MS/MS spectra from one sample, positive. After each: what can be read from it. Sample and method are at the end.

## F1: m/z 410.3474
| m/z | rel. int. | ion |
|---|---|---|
| 85.1013 | 23 | C6H13+ |
| 89.0597 | 100 |  |
| 99.1170 | 6 | C7H15+ |
| 107.0854 | 7 | C8H11+ |
| 131.0854 | 6 | C10H11+ |
| 133.0859 | 50 |  |
| 177.1124 | 11 |  |
| 239.1489 | 25 | C10H23O6+ (C11H25N lost) |
| 283.1703 | 7 |  |
| 333.2068 | 5 |  |
| 361.1999 | 8 |  |
| 369.2033 | 13 |  |
| 393.2291 | 6 |  |
| 393.3209 | 23 | C21H45O6+ (NH3 lost) |
What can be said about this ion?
[M+NH4]+ of C21H44O6; a weak lead is 2-[2-[2-[2-(2-undecoxyethoxy)ethoxy]ethoxy]ethoxy]ethanol, CCCCCCCCCCCOCCOCCOCCOCCOCCO or something close to it. tR 10.7 min.
Candidates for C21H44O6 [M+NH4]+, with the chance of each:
2-[2-[2-[2-(2-undecoxyethoxy)ethoxy]ethoxy]ethoxy]ethanol, CCCCCCCCCCCOCCOCCOCCOCCOCCO 62%
CC(C)CCCCCCCCOCCOCCOCCOCCOCCO 5%
something else 33%

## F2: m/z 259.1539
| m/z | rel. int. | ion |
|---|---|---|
| 81.0701 | 15 | C6H9+ (C7H14O5 lost) |
| 101.0597 | 16 | C5H9O2+ (C8H14O3 lost) |
| 105.0335 | 25 | C7H5O+ (C6H18O4 lost) |
| 129.0182 | 100 | C5H5O4+ (C8H18O lost) |
| 129.0545 | 21 | C6H9O3+ (C7H14O2 lost) |
| 143.0859 | 16 | C11H11+ (C2H12O5 lost) |
| 149.1327 | 20 | C11H17+ (C2H6O5 lost) |
| 157.1010 | 34 | C12H13+ (CH10O5 lost) |
| 171.1169 | 24 |  |
| 175.1119 | 15 | C12H15O+ (CH8O4 lost) |
| 185.1318 | 31 |  |
| 199.1478 | 38 |  |
| 231.1741 | 16 |  |
| 241.1588 | 22 |  |
Best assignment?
Ion C13H23O5+, likely [M+H]+ of C13H22O5; structure open. tR 10.6 min.

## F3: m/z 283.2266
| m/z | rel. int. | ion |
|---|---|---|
| 81.0700 | 21 | C6H9+ |
| 83.0855 | 15 | C6H11+ |
| 93.0698 | 17 | C7H9+ (C10H22O3 lost) |
| 95.0855 | 35 | C7H11+ (C10H20O3 lost) |
| 107.0856 | 16 | C8H11+ (C9H20O3 lost) |
| 109.1013 | 27 | C8H13+ (C9H18O3 lost) |
| 121.1011 | 24 | C9H13+ (C8H18O3 lost) |
| 123.1171 | 15 | C9H15+ (C8H16O3 lost) |
| 135.1167 | 21 | C10H15+ (C7H16O3 lost) |
| 195.1369 | 16 |  |
| 205.1953 | 23 | C15H25+ (C2H6O3 lost) |
| 223.2062 | 15 | C15H27O+ (C2H4O2 lost) |
| 242.2476 | 100 |  |
| 251.2007 | 40 | C16H27O2+ (CH4O lost) |
Which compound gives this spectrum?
The ion is C17H31O3+. A better scan would help confirm this. tR 10.9 min.

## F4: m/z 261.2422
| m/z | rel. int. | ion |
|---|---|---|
| 81.0702 | 4 | C6H9+ (C9H24O3 lost) |
| 85.1013 | 33 | C6H13+ (C9H20O3 lost) |
| 89.0597 | 100 |  |
| 105.0700 | 5 |  |
| 107.0703 | 74 | C4H11O3+ (C11H22 lost) |
| 119.0853 | 4 |  |
| 145.1011 | 7 |  |
| 159.1167 | 9 |  |
| 173.1328 | 7 |  |
| 187.1116 | 4 |  |
| 187.1486 | 6 |  |
| 201.1273 | 7 |  |
| 201.1640 | 9 |  |
| 243.1743 | 5 |  |
Annotation?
[M+H]+ of C15H32O3; a weak lead is 2-(2-undecoxyethoxy)ethanol, CCCCCCCCCCCOCCOCCO or something close to it. tR 10.7 min.
Candidates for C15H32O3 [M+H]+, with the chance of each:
2-(2-undecoxyethoxy)ethanol, CCCCCCCCCCCOCCOCCO 24%
something else 76%

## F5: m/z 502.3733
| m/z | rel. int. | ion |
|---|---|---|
| 85.1012 | 25 | C6H13+ |
| 89.0597 | 100 |  |
| 93.0700 | 10 | C7H9+ |
| 121.0648 | 52 | C8H9O+ |
| 133.0859 | 69 |  |
| 147.0804 | 16 | C10H11O+ |
| 149.0963 | 9 | C10H13O+ |
| 165.0910 | 46 | C10H13O2+ |
| 177.1122 | 22 |  |
| 209.1169 | 20 | C12H17O3+ |
| 247.2058 | 22 | C17H27O+ |
| 291.2317 | 37 |  |
| 359.2067 | 44 | C18H31O7+ (C9H21N lost) |
| 485.3482 | 22 | C27H49O7+ (NH3 lost) |
Identity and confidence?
[M+NH4]+ of C27H48O7; a weak lead is CCCCCCCCCc1ccc(OCCOCCOCCOCCOCCOCCO)cc1 or something close to it. Likely class: Benzene and substituted derivatives. tR 10.7 min.
Candidates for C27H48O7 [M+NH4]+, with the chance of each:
CCCCCCC(C)(C)c1ccc(OCCOCCOCCOCCOCCOCCO)cc1 21%
CCCCCCCCCc1ccc(OCCOCCOCCOCCOCCOCCO)cc1 14%
something else 65%

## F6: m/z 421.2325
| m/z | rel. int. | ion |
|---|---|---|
| 95.0857 | 3 | C7H11+ |
| 107.0856 | 3 | C8H11+ |
| 119.0856 | 3 | C9H11+ |
| 145.1014 | 2 | C11H13+ |
| 146.9818 | 28 | C2H5NaO4P+ |
| 157.1012 | 3 | C12H13+ |
| 173.0963 | 3 | C12H13O+ |
| 183.1166 | 2 | C14H15+ |
| 199.1118 | 3 | C14H15O+ |
| 203.0443 | 6 | C6H13NaO4P+ |
| 221.0551 | 9 | C6H15NaO5P+ |
| 321.1438 | 30 | C12H27NaO6P+ (C6H12O lost) |
| 385.1993 | 3 |  |
| 421.2333 | 100 | C18H39NaO7P+ precursor |
What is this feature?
[M+Na]+ of C18H39O7P, probably Tri(butoxyethyl)phosphate, CCCCOCCOP(=O)(OCCOCCCC)OCCOCCCC. Likely class: Organic phosphoric acids and derivatives. tR 10.5 min.
Candidates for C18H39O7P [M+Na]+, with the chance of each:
Tri(butoxyethyl)phosphate, CCCCOCCOP(=O)(OCCOCCCC)OCCOCCCC 77%
tris[2-(2-methylpropoxy)ethyl] phosphate, CC(C)COCCOP(=O)(OCCOCC(C)C)OCCOCC(C)C 7%
something else 16%

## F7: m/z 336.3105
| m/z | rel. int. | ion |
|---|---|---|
| 85.1012 | 18 | C6H13+ |
| 89.0596 | 100 |  |
| 107.0701 | 6 | C4H11O3+ |
| 133.0857 | 29 |  |
| 151.0963 | 63 | C6H15O4+ (C12H27N lost) |
| 319.2840 | 18 | C18H39O4+ (NH3 lost) |
Annotation?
[M+NH4]+ of C18H38O4; probably Triethylene Glycol Monododecyl Ether, CCCCCCCCCCCCOCCOCCOCCO or a near isomer. tR 10.9 min.
Candidates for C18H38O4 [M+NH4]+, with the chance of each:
Triethylene Glycol Monododecyl Ether, CCCCCCCCCCCCOCCOCCOCCO 72%
2-[2-[2-(10-methylundecoxy)ethoxy]ethoxy]ethanol, CC(C)CCCCCCCCCOCCOCCOCCO 6%
2-[2-[2-(3-methylundecoxy)ethoxy]ethoxy]ethanol, CCCCCCCCC(C)CCOCCOCCOCCO 5%
2-[2-[2-(9-methylundecoxy)ethoxy]ethoxy]ethanol, CCC(C)CCCCCCCCOCCOCCOCCO 4%
2-[2-[2-(5-methylundecoxy)ethoxy]ethoxy]ethanol, CCCCCCC(C)CCCCOCCOCCOCCO 3%
something else 10%

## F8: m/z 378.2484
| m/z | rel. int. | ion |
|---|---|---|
| 81.0700 | 4 |  |
| 95.0491 | 6 | C6H7O+ |
| 95.0856 | 4 |  |
| 113.0597 | 9 | C6H9O2+ |
| 127.0753 | 18 | C7H11O2+ |
| 129.0182 | 100 | C5H5O4+ |
| 135.1168 | 8 | C10H15+ |
| 145.0858 | 4 |  |
| 153.1273 | 8 | C10H17O+ |
| 157.0132 | 9 | C6H5O5+ |
| 185.0808 | 87 | C9H13O4+ (C9H23NO3 lost) |
| 259.1541 | 17 | C13H23O5+ (C5H13NO2 lost) |
| 265.1802 | 8 | C16H25O3+ (C2H11NO4 lost) |
| 297.2065 | 14 | C17H29O4+ (CH7NO3 lost) |
Best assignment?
Tentatively Tributyl citrate, CCCCOC(=O)CC(O)(CC(=O)OCCCC)C(=O)OCCCC (C18H32O7, [M+NH4]+). tR 10.6 min.
Candidates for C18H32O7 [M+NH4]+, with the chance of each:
Tributyl citrate, CCCCOC(=O)CC(O)(CC(=O)OCCCC)C(=O)OCCCC 58%
tris(2-methylpropyl) 2-hydroxypropane-1,2,3-tricarboxylate, CC(C)COC(=O)CC(O)(CC(=O)OCC(C)C)C(=O)OCC(C)C 10%
CCCCOC(=O)CC(O)(CC(=O)OCC(C)C)C(=O)OCC(C)C 4%
something else 28%

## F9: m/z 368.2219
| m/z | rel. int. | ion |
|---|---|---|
| 81.0700 | 73 | C6H9+ |
| 83.0856 | 30 | C6H11+ |
| 93.0700 | 35 | C7H9+ |
| 95.0855 | 69 | C7H11+ |
| 107.0855 | 34 | C8H11+ |
| 109.1012 | 41 | C8H13+ |
| 121.1012 | 26 | C9H13+ |
| 141.1275 | 29 | C9H17O+ |
| 175.1483 | 33 | C13H19+ (C10H11NO3 lost) |
| 193.1583 | 39 | C13H21O+ (C10H9NO2 lost) |
| 212.1650 | 36 | C12H22NO2+ (C11H8O lost) |
| 333.2785 | 100 |  |
| 350.2108 | 41 | C23H28NO2+ (H2O lost) |
| 368.2214 | 83 | C23H30NO3+ precursor |
What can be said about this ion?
The ion is C23H30NO3+. tR 10.8 min.

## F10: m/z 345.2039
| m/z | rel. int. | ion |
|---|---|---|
| 95.0854 | 7 | C7H11+ |
| 109.1011 | 7 | C8H13+ |
| 119.0857 | 5 | C9H11+ |
| 121.1010 | 6 | C9H13+ |
| 159.0287 | 11 |  |
| 250.2249 | 9 |  |
| 253.1595 | 8 | C18H21O+ (CH9NaO3 lost) |
| 271.1694 | 5 | C18H23O2+ (CH7NaO2 lost) |
| 278.2191 | 19 |  |
| 285.1867 | 12 |  |
| 296.2305 | 8 |  |
| 313.1800 | 11 |  |
| 313.2159 | 6 |  |
| 345.2041 | 100 | C19H30NaO4+ precursor |
Best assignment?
Best ion formula, uncertain: C19H30NaO4+. Another ion of the same compound would help confirm this. tR 10.8 min.

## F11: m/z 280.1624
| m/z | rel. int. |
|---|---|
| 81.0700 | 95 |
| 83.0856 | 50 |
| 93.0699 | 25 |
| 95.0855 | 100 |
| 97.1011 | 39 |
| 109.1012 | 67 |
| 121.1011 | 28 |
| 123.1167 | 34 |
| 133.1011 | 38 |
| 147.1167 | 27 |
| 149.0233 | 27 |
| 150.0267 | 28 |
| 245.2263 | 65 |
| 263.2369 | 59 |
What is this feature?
Small ions: 123.1167 C9H15+, 121.1011 C9H13+, 109.1012 C8H13+, 97.1011 C7H13+, 95.0855 C7H11+, 93.0699 C7H9+, 83.0856 C6H11+, 81.0700 C6H9+. tR 10.6 min.

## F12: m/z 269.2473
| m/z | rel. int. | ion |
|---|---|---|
| 81.0700 | 64 | C6H9+ (C11H24O2 lost) |
| 83.0856 | 64 | C6H11+ (C11H22O2 lost) |
| 93.0699 | 34 | C7H9+ (C10H24O2 lost) |
| 95.0855 | 94 | C7H11+ (C10H22O2 lost) |
| 97.1012 | 58 | C7H13+ (C10H20O2 lost) |
| 107.0854 | 38 | C8H11+ (C9H22O2 lost) |
| 109.1012 | 33 | C8H13+ (C9H20O2 lost) |
| 111.0804 | 26 | C7H11O+ (C10H22O lost) |
| 121.1011 | 64 | C9H13+ (C8H20O2 lost) |
| 135.1168 | 72 | C10H15+ (C7H18O2 lost) |
| 149.1324 | 55 |  |
| 163.1480 | 36 |  |
| 219.2108 | 100 | C16H27+ (CH6O2 lost) |
| 237.2212 | 57 | C16H29O+ (CH4O lost) |
What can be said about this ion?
The ion is C17H33O2+. Likely class: Fatty Acyls. tR 10.9 min.

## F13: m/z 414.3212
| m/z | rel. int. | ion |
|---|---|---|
| 85.1012 | 20 | C6H13+ |
| 89.0597 | 46 |  |
| 93.0699 | 8 | C7H9+ |
| 121.0648 | 64 | C8H9O+ |
| 133.0859 | 25 |  |
| 165.0909 | 44 | C10H13O2+ |
| 177.1122 | 7 |  |
| 209.1172 | 13 | C12H17O3+ |
| 247.2056 | 7 |  |
| 271.1539 | 100 | C14H23O5+ (C9H21N lost) |
| 291.2321 | 7 |  |
| 318.2405 | 9 |  |
| 332.2559 | 48 |  |
| 397.2946 | 10 | C23H41O5+ (NH3 lost) |
Identity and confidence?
Ion C23H44NO5+, likely [M+NH4]+ of C23H40O5; structure open. tR 10.7 min.
Candidates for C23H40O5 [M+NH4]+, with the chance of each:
CCCCCCC(C)(C)c1ccc(OCCOCCOCCOCCO)cc1 30%
something else 70%

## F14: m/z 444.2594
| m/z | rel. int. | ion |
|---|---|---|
| 197.1324 | 39 | C15H17+ |
| 215.1430 | 45 | C15H19O+ |
| 225.1274 | 41 | C16H17O+ |
| 243.1373 | 45 | C16H19O2+ |
| 257.1538 | 56 |  |
| 267.1380 | 79 |  |
| 275.1645 | 46 |  |
| 285.1484 | 100 |  |
| 299.1638 | 66 | C19H23O3+ (C3H15NO5 lost) |
| 303.1590 | 54 |  |
| 317.1748 | 82 | C19H25O4+ (C3H13NO4 lost) |
| 335.1861 | 45 | C19H27O5+ (C3H11NO3 lost) |
| 345.1698 | 81 | C20H25O5+ (C2H13NO3 lost) |
| 363.1806 | 45 | C20H27O6+ (C2H11NO2 lost) |
What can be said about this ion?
Ion C22H38NO8+, likely [M+NH4]+ of C22H34O8; structure open. tR 10.5 min.

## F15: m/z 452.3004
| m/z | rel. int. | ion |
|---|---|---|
| 153.0909 | 34 | C9H13O2+ |
| 189.0908 | 20 | C12H13O2+ |
| 231.1013 | 19 | C14H15O3+ |
| 249.1121 | 33 | C14H17O4+ |
| 259.0963 | 100 |  |
| 263.1277 | 56 | C15H19O4+ (C10H23NO2 lost) |
| 291.1232 | 82 |  |
| 305.1741 | 19 | C18H25O4+ (C7H17NO2 lost) |
| 339.2325 | 22 | C23H31O2+ (C2H11NO4 lost) |
| 357.2425 | 24 | C23H33O3+ (C2H9NO3 lost) |
| 371.2587 | 33 | C24H35O3+ (CH7NO3 lost) |
| 389.2688 | 29 | C24H37O4+ (CH5NO2 lost) |
| 399.2525 | 19 | C25H35O4+ (2 H2O + NH3 lost) |
| 435.2741 | 83 | C25H39O6+ (NH3 lost) |
Annotation?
Ion C25H42NO6+, likely [M+NH4]+ of C25H38O6; structure open. tR 10.9 min.

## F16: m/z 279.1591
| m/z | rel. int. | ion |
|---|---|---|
| 149.0234 | 100 | C8H5O3+ (C8H18O lost) |
| 219.0569 | 22 |  |
| 264.1143 | 6 |  |
What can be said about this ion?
[M+H]+ of C16H22O4; probably Dibutyl phthalate, CCCCOC(=O)c1ccccc1C(=O)OCCCC or a near isomer. tR 10.7 min.
Candidates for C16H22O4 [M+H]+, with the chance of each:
Dibutyl phthalate, CCCCOC(=O)c1ccccc1C(=O)OCCCC 79%
Diisobutyl phthalate, CC(C)COC(=O)c1ccccc1C(=O)OCC(C)C 6%
something else 15%

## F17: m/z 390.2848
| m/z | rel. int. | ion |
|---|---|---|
| 81.0700 | 50 | C6H9+ |
| 83.0856 | 41 | C6H11+ |
| 93.0698 | 26 | C7H9+ |
| 95.0855 | 52 | C7H11+ |
| 107.0855 | 24 | C8H11+ |
| 109.1010 | 27 | C8H13+ |
| 111.0804 | 41 | C7H11O+ |
| 121.1010 | 31 | C9H13+ |
| 139.0753 | 24 | C8H11O2+ |
| 143.0702 | 31 | C7H11O3+ |
| 189.1121 | 100 | C9H17O4+ |
| 203.1272 | 27 | C10H19O4+ (C10H21NO2 lost) |
| 243.2112 | 30 | C18H27+ (C2H13NO6 lost) |
| 261.2211 | 43 | C18H29O+ (C2H11NO5 lost) |
What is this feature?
Best ion formula, uncertain: C20H40NO6+. tR 10.8 min.

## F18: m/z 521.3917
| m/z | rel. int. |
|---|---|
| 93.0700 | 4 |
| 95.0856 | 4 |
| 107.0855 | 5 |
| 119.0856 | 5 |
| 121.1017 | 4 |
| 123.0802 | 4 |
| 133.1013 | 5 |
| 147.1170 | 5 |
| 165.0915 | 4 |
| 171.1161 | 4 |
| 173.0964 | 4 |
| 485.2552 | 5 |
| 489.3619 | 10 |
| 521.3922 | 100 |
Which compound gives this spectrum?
Small ions: 165.0915 C10H13O2+, 147.1170 C11H15+, 133.1013 C10H13+, 123.0802 C8H11O+, 121.1017 C9H13+, 119.0856 C9H11+, 107.0855 C8H11+, 95.0856 C7H11+, 93.0700 C7H9+. tR 10.5 min.

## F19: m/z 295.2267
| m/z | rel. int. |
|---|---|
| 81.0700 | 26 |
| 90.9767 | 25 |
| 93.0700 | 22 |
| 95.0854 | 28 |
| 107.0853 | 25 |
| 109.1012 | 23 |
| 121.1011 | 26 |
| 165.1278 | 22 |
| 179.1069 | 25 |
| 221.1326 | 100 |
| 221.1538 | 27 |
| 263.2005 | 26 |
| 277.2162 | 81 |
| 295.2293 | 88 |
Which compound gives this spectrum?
Mass differences fit H2O to 277.2162, CH4O to 263.2005. Small ions: 165.1278 C11H17O+, 121.1011 C9H13+, 109.1012 C8H13+, 107.0853 C8H11+, 95.0854 C7H11+, 93.0700 C7H9+, 81.0700 C6H9+. tR 10.6 min.

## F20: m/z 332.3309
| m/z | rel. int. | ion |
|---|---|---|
| 91.0542 | 49 | C7H7+ |
| 240.2685 | 28 | C16H34N+ (C7H8 lost) |
| 332.3311 | 100 | C23H42N+ precursor |
What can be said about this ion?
Benzyl-dimethyl-tetradecylammonium, CCCCCCCCCCCCCC[N+](C)(C)Cc1ccccc1 or a close isomer (C23H42N, [M]+). tR 10.5 min.
Candidates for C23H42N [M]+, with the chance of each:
Benzyl-dimethyl-tetradecylammonium, CCCCCCCCCCCCCC[N+](C)(C)Cc1ccccc1 97%
something else 3%

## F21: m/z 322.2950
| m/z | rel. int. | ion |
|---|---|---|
| 85.1012 | 19 | C6H13+ |
| 89.0597 | 100 |  |
| 107.0702 | 8 | C4H11O3+ |
| 133.0859 | 28 |  |
| 151.0965 | 78 | C6H15O4+ (C11H25N lost) |
| 305.2687 | 20 | C17H37O4+ (NH3 lost) |
Which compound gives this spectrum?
[M+NH4]+ of C17H36O4; a weak lead is 2-[2-(2-undecoxyethoxy)ethoxy]ethanol, CCCCCCCCCCCOCCOCCOCCO or something close to it. tR 10.7 min.
Candidates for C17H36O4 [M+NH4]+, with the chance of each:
2-[2-(2-undecoxyethoxy)ethoxy]ethanol, CCCCCCCCCCCOCCOCCOCCO 69%
2-[2-[2-(9-methyldecoxy)ethoxy]ethoxy]ethanol, CC(C)CCCCCCCCOCCOCCOCCO 7%
something else 24%

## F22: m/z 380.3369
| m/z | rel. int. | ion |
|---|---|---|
| 83.0855 | 3 |  |
| 85.1012 | 42 | C6H13+ |
| 89.0597 | 100 |  |
| 97.1011 | 4 | C7H13+ |
| 99.1167 | 4 |  |
| 107.0702 | 10 | C4H11O3+ |
| 117.0910 | 5 | C6H13O2+ |
| 133.0859 | 35 |  |
| 141.1629 | 4 |  |
| 151.0962 | 6 | C6H15O4+ |
| 177.1120 | 7 |  |
| 195.1227 | 30 | C8H19O5+ (C12H27N lost) |
| 257.2471 | 4 |  |
| 363.3105 | 24 | C20H43O5+ (NH3 lost) |
What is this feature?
[M+NH4]+ of C20H42O5; probably 3,6,9,12-Tetraoxatetracosan-1-ol, CCCCCCCCCCCCOCCOCCOCCOCCO or a near isomer. tR 10.9 min.
Candidates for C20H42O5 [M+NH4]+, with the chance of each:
3,6,9,12-Tetraoxatetracosan-1-ol, CCCCCCCCCCCCOCCOCCOCCOCCO 82%
2-[2-[2-[2-(3-methylundecoxy)ethoxy]ethoxy]ethoxy]ethanol, CCCCCCCCC(C)CCOCCOCCOCCOCCO 6%
something else 12%

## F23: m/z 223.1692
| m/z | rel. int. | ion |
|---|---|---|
| 81.0700 | 11 | C6H9+ (C8H14O2 lost) |
| 95.0857 | 16 | C7H11+ (C7H12O2 lost) |
| 99.0802 | 16 | C6H11O+ (C8H12O lost) |
| 107.0854 | 16 | C8H11+ (C6H12O2 lost) |
| 121.1012 | 14 | C9H13+ (C5H10O2 lost) |
| 125.0960 | 28 | C8H13O+ (C6H10O lost) |
| 135.1164 | 9 | C10H15+ (C4H8O2 lost) |
| 139.1117 | 12 | C9H15O+ (C5H8O lost) |
| 149.0233 | 61 |  |
| 149.0961 | 21 | C10H13O+ (C4H10O lost) |
| 149.1321 | 11 | C11H17+ (C3H6O2 lost) |
| 167.1071 | 27 | C10H15O2+ (C4H8 lost) |
| 177.0547 | 14 |  |
| 223.1690 | 100 | C14H23O2+ precursor |
What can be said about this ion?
Ion C14H23O2+, likely [M+H]+ of C14H22O2; structure open. tR 10.7 min.

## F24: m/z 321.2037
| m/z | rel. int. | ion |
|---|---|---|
| 81.0700 | 10 | C6H9+ |
| 95.0857 | 11 | C7H11+ |
| 109.1011 | 15 | C8H13+ |
| 119.0857 | 10 | C9H11+ |
| 121.1013 | 13 | C9H13+ |
| 133.1012 | 10 | C10H13+ (C7H17NaO4 lost) |
| 159.1164 | 10 | C12H15+ (C5H15NaO4 lost) |
| 161.1329 | 10 | C12H17+ (C5H13NaO4 lost) |
| 243.1747 | 27 | C17H23O+ (H7NaO3 lost) |
| 261.1856 | 13 | C17H25O2+ (H5NaO2 lost) |
| 285.1849 | 48 |  |
| 289.1796 | 10 |  |
| 303.2314 | 13 |  |
| 321.2035 | 100 | C17H30NaO4+ precursor |
Best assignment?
The ion is C17H30NaO4+. Another ion of the same compound would help confirm this. tR 10.5 min.

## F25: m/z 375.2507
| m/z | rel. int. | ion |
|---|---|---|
| 81.0703 | 6 | C6H9+ |
| 95.0856 | 7 | C7H11+ |
| 109.1012 | 7 | C8H13+ |
| 121.1010 | 7 | C9H13+ |
| 133.1014 | 5 | C10H13+ |
| 248.2095 | 7 |  |
| 280.2367 | 10 |  |
| 283.1690 | 5 |  |
| 294.2140 | 11 |  |
| 298.1883 | 6 |  |
| 312.2252 | 14 |  |
| 326.2416 | 6 |  |
| 360.0751 | 5 |  |
| 375.2526 | 100 | C21H36NaO4+ precursor |
Best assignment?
The ion is C21H36NaO4+. Another ion of the same compound would help confirm this. tR 10.8 min.

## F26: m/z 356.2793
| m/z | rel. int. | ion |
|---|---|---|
| 89.0596 | 18 |  |
| 95.0856 | 9 | C7H11+ |
| 121.0649 | 39 | C8H9O+ |
| 133.0648 | 9 | C9H9O+ |
| 133.0865 | 9 |  |
| 139.1118 | 24 | C9H15O+ |
| 165.0911 | 37 | C10H13O2+ (C10H25NO2 lost) |
| 227.1277 | 70 | C12H19O4+ (C8H19N lost) |
| 296.2025 | 10 |  |
| 307.2263 | 8 | C19H31O3+ (CH7NO lost) |
| 315.1936 | 9 |  |
| 318.2408 | 13 |  |
| 320.2563 | 100 |  |
| 324.2538 | 10 | C19H34NO3+ (CH4O lost) |
Annotation?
The ion is C20H38NO4+. tR 10.5 min.

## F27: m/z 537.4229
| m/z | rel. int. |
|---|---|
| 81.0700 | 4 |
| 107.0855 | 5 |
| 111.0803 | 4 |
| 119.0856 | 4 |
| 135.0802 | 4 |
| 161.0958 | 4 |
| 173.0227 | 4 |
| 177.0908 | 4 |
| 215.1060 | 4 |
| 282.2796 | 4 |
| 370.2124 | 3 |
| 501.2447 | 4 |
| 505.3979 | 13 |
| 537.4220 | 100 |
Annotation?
Mass differences fit CH4O to 505.3979. Small ions: 135.0802 C9H11O+, 119.0856 C9H11+, 111.0803 C7H11O+, 107.0855 C8H11+, 81.0700 C6H9+. tR 10.6 min.

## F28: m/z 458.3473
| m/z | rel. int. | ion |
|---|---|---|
| 85.1012 | 30 | C6H13+ |
| 89.0597 | 97 |  |
| 93.0698 | 16 | C7H9+ |
| 121.0647 | 89 | C8H9O+ |
| 133.0858 | 91 |  |
| 147.0802 | 15 | C10H11O+ |
| 149.0962 | 8 | C10H13O+ |
| 165.0909 | 70 | C10H13O2+ |
| 177.1124 | 13 |  |
| 209.1172 | 30 | C12H17O3+ |
| 247.2060 | 19 | C17H27O+ |
| 291.2317 | 23 |  |
| 315.1804 | 100 | C16H27O6+ (C9H21N lost) |
| 441.3199 | 27 | C25H45O6+ (NH3 lost) |
Which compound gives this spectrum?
[M+NH4]+ of C25H44O6; a weak lead is CCCCCCCCCc1ccc(OCCOCCOCCOCCOCCO)cc1 or something close to it. Likely class: Benzene and substituted derivatives. tR 10.8 min.
Candidates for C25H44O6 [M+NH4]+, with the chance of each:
CCCCCCC(C)(C)c1ccc(OCCOCCOCCOCCOCCO)cc1 28%
CCCCCCCCCc1ccc(OCCOCCOCCOCCOCCO)cc1 14%
something else 58%

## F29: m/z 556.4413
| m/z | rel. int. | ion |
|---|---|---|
| 85.1013 | 18 | C6H13+ |
| 87.0440 | 5 | C4H7O2+ |
| 89.0597 | 100 | C4H9O2+ |
| 97.1011 | 5 | C7H13+ |
| 99.1167 | 4 |  |
| 117.0913 | 8 | C6H13O2+ |
| 133.0858 | 56 | C6H13O3+ |
| 177.1121 | 20 | C8H17O4+ |
| 257.2485 | 6 | C16H33O2+ |
| 301.2734 | 4 | C18H37O3+ |
| 371.2278 | 5 | C16H35O9+ (C12H27N lost) |
| 539.4166 | 8 | C28H59O9+ (NH3 lost) |
Annotation?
[M+NH4]+ of C28H58O9; a weak lead is Octaethylene glycol monododecyl ether, CCCCCCCCCCCCOCCOCCOCCOCCOCCOCCOCCOCCO or something close to it. tR 10.9 min.
Candidates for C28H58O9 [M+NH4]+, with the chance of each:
Octaethylene glycol monododecyl ether, CCCCCCCCCCCCOCCOCCOCCOCCOCCOCCOCCOCCO 58%
something else 42%

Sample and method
Source given for the study: environmental samples
MS platform: Q Exactive
Material: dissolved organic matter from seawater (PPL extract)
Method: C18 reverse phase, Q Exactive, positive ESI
Extract: solid phase extraction (PPL), methanol
Title: Lab ETNP 2017 and 2018
Keywords: DOM, marine metabolomes
Accession: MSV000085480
